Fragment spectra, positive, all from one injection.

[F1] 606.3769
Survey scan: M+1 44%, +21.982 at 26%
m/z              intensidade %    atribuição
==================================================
124.016          6                C2H7NO3P+
126.842          8
184.073          100              C5H15NO4P+
341.037          8
465.359          14
588.485          8
Ion formula probably C30H57NO9P+. (p = 0.75). tR 3.9 min. Collision energy 30.

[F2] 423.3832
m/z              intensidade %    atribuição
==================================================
83.085           61               C6H11+
95.086           100              C7H11+
109.101          85               C8H13+
137.132          68               C10H17+
232.085          51
287.914          49
Ion formula probably C27H51O3+. (p = 0.71) The spectrum may be mixed. tR 3.9 min. Collision energy 30.

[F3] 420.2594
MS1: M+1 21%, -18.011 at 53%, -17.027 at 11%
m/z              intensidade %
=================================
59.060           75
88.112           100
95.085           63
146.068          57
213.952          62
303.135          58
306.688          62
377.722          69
Ion formula probably C20H38NO8+. This scan alone may not settle the call. Much of the strong signal is not assigned to this ion. tR 3.9 min. Collision energy 30.

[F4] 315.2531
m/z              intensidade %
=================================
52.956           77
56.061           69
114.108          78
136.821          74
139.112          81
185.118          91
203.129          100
Ion formula probably C18H35O4+. The spectrum may be mixed. tR 3.9 min. Collision energy 30.

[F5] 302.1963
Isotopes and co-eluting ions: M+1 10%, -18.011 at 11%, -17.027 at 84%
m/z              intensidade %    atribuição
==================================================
58.924           75
99.044           100              C5H7O2+
167.107          84               C10H15O2+
Ion formula probably C15H28NO5+. (p = 0.82). tR 3.9 min. Collision energy 30.

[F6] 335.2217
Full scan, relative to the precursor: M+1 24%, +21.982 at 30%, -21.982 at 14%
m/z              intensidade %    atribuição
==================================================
74.102           38
97.065           49               C6H9O+
101.060          100              C5H9O2+
115.075          57               C6H11O2+
123.080          49               C8H11O+
149.025          59
150.026          53
251.938          49
Ion formula probably C20H31O4+. (p = 0.82). tR 3.9 min. Collision energy 30.

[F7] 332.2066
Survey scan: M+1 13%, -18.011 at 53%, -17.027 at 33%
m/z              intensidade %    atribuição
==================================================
75.906           49
88.112           66               C5H14N+
97.065           66               C6H9O+
169.086          100              C9H13O3+
265.329          48
Ion formula probably C16H30NO6+. (p = 0.64). tR 3.9 min. Collision energy 30.

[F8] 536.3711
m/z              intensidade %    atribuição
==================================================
81.070           6                C6H9+
84.080           26               C5H10N+
88.112           5                C5H14N+
102.091          56               C5H12NO+
103.095          5
104.107          64               C5H14NO+
120.057          9
122.055          7
123.116          31               C9H15+
166.160          9                C11H20N+
184.073          100              C5H15NO4P+
202.107          23               C9H16NO4+
216.123          7                C10H18NO4+
284.184          7                C15H26NO4+
285.182          5                C12H30O5P+
367.264          5
368.265          5
485.288          8
517.358          13
517.855          33
518.361          16               C27H53NO6P+ (H2O lost)
536.369          23               C27H55NO7P+ (precursor)
Ion C27H55NO7P+, likely [M+H]+ of C27H54NO7P; structure open. Class: Glycerophospholipids. (p = 0.82) The spectrum may be mixed. tR 3.9 min. Collision energy 30.

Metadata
Species: Caenorhabditis elegans
MS platform: Thermo Orbitrap ID-X Tribrid
Time: day 1 adult
Medium: NGM plates with OP50, 51 mM NaCl
Method: positive mode lipidomics, C18
Genotype: osm-8(dr170) mutant
Material: whole worms (day 1 adults)
Sample metadata: sample source: C.Elegans tissue
Dataset: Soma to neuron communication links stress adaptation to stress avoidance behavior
